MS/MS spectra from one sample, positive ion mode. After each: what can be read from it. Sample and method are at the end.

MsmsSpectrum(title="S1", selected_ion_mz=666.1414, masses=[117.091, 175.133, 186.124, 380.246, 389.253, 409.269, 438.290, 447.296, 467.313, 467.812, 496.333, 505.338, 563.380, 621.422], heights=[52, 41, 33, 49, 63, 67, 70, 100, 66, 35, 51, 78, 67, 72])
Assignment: No confident match or formula. Retention time: 709 s.

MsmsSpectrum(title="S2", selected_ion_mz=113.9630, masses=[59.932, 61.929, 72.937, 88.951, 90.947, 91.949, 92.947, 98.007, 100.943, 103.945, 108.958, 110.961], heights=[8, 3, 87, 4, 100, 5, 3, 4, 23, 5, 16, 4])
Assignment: Reads as inorganic or metal-containing ion. Retention time: 746 s.

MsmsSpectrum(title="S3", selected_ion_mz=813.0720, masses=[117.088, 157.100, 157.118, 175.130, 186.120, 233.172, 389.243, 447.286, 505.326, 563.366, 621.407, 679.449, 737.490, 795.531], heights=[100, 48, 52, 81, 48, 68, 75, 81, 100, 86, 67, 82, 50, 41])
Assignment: Fragments with one fitting formula: 157.100 C12H13+. Retention time: 615 s.

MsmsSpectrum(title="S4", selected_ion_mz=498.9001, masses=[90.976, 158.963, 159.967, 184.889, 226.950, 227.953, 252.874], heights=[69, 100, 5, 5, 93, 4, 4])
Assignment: Probably not a sample metabolite as such: salt cluster ion, C7H3O10F6Na6+. Retention time: 738 s.

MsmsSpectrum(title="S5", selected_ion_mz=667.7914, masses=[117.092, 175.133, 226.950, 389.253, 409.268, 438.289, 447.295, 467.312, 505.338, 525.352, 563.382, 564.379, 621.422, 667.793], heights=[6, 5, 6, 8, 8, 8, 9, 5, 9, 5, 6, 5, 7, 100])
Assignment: Reads as inorganic or metal-containing ion. A better scan would help confirm this. Retention time: 702 s.

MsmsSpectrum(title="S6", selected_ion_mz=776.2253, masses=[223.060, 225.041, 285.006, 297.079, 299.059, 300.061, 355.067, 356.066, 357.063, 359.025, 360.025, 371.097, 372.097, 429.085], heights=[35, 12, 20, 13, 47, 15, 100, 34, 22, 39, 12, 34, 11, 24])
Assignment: Reads as siloxane background ion. Retention time: 625 s.

MsmsSpectrum(title="S7", selected_ion_mz=247.1655, masses=[83.059, 107.058, 124.086, 125.086, 148.087, 149.087, 165.112, 189.111], heights=[3, 6, 100, 4, 36, 5, 11, 6], assignment=["", "", "C6H10N3+ (C6H9N3 lost)", "", "C8H10N3+ (C4H9N3 lost)", "", "C8H13N4+ (C4H6N2 lost)", "C10H13N4+ (C2H6N2 lost)"])
Assignment: Best ion formula, uncertain: C12H19N6+. Retention time: 736 s.

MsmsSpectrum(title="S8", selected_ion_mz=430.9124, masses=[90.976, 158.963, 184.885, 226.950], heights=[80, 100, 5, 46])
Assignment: Probably not a sample metabolite as such: salt cluster ion, C6H6O12Na7+. Retention time: 737 s.

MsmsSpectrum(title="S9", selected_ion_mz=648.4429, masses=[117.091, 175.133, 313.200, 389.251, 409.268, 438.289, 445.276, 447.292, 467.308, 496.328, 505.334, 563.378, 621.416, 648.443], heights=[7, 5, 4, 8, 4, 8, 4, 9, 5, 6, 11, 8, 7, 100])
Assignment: Fragments with one fitting formula: 117.091 C6H13O2+. Retention time: 683 s.

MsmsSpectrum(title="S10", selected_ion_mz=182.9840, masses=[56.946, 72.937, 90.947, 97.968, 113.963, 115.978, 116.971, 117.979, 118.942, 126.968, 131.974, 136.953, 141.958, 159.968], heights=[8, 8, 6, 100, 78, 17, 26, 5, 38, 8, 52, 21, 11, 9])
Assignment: Reads as inorganic or metal-containing ion. Retention time: 749 s.

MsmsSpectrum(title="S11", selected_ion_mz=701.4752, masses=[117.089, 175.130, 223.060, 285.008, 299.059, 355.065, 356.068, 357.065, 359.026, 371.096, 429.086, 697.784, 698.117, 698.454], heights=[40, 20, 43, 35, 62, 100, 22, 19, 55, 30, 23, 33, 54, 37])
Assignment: Unassigned. Retention time: 602 s.

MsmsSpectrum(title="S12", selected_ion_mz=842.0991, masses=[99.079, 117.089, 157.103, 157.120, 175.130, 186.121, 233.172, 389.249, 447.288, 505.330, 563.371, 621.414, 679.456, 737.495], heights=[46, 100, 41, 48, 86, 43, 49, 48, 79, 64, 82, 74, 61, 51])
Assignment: No confident match or formula. Retention time: 630 s.

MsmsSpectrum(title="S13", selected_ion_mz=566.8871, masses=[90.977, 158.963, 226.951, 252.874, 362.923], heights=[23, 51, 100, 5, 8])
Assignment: Reads as inorganic or metal-containing ion. Retention time: 740 s.

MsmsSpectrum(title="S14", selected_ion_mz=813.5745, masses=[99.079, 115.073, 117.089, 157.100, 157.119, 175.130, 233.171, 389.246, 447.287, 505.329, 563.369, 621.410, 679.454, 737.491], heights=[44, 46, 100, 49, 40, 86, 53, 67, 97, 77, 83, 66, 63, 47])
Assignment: Fragments with one fitting formula: 157.100 C12H13+. Retention time: 616 s.

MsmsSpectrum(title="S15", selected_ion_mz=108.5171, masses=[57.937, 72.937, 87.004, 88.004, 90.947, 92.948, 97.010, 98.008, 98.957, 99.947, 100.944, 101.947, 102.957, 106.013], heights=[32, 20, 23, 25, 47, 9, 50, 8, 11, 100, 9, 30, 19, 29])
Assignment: Reads as inorganic or metal-containing ion. A better scan would help confirm this. Retention time: 742 s.

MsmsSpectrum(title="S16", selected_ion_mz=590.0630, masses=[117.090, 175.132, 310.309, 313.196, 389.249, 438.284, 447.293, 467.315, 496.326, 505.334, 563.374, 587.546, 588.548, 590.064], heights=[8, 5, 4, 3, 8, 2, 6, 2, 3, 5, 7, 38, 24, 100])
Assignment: Reads as inorganic or metal-containing ion. A better scan would help confirm this. Retention time: 644 s.

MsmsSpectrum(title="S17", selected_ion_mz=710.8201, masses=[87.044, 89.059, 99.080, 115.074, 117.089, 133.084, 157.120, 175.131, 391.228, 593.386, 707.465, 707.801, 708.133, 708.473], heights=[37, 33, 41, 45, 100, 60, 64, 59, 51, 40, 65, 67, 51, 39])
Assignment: Fragments with one fitting formula: 89.059 C4H9O2+, 87.044 C4H7O2+. Often a marker: 89.059 (polyethylene glycol unit); isomers are possible. Retention time: 626 s.

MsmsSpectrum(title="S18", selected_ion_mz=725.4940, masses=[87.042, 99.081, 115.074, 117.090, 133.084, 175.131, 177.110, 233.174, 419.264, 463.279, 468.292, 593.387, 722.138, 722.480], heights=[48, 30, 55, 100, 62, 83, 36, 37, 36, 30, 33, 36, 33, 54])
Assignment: Fragments with one fitting formula: 99.081 C6H11O+. Retention time: 624 s.

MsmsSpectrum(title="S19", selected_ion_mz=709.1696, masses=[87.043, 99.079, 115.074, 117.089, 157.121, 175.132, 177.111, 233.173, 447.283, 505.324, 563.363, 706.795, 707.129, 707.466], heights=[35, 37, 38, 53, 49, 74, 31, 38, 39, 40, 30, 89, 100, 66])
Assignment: Fragments with one fitting formula: 87.043 C4H7O2+. Retention time: 630 s.

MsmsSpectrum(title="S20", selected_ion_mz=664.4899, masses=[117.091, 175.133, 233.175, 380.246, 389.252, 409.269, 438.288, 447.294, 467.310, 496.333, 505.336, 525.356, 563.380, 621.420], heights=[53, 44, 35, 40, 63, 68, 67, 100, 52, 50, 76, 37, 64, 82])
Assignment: Fragments with one fitting formula: 117.091 C6H13O2+. Retention time: 710 s.

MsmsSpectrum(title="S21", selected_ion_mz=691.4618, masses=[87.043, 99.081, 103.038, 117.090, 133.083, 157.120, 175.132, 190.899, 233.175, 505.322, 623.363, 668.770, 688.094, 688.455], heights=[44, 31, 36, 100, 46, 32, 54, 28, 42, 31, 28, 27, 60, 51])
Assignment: Fragments with one fitting formula: 103.038 C4H7O3+, 99.081 C6H11O+, 87.043 C4H7O2+. Retention time: 592 s.

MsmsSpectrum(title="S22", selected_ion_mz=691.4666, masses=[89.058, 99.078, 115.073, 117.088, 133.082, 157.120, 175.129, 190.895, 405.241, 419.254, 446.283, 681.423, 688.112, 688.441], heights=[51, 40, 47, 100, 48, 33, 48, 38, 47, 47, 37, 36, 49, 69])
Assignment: Fragments with one fitting formula: 89.058 C4H9O2+. Often a marker: 89.058 (polyethylene glycol unit); isomers are possible. Retention time: 614 s.

MsmsSpectrum(title="S23", selected_ion_mz=537.5372, masses=[162.999, 184.889, 200.952, 281.297, 282.279, 283.282, 284.289, 299.305, 300.310, 336.801, 354.809, 381.797, 426.792], heights=[3, 3, 3, 15, 100, 21, 4, 26, 11, 6, 3, 7, 4], assignment=["", "", "", "", "C18H36NO+", "", "", "C18H39N2O+", "", "", "", "", ""])
Assignment: Tentatively N-[2-(hexadecanoylamino)ethyl]hexadecanamide, CCCCCCCCCCCCCCCC(=O)NCCNC(=O)CCCCCCCCCCCCCCC or a related isomer (C34H68N2O2, [M+H]+). Likely class: Fatty Acyls. Retention time: 731 s.
Candidates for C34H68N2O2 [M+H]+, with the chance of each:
N-[2-(hexadecanoylamino)ethyl]hexadecanamide, CCCCCCCCCCCCCCCC(=O)NCCNC(=O)CCCCCCCCCCCCCCC (0.65)
something else (0.35)

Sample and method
Organism or sample type: Rattus norvegicus
Mass spectrometer: impact
Material: cecal content
Method: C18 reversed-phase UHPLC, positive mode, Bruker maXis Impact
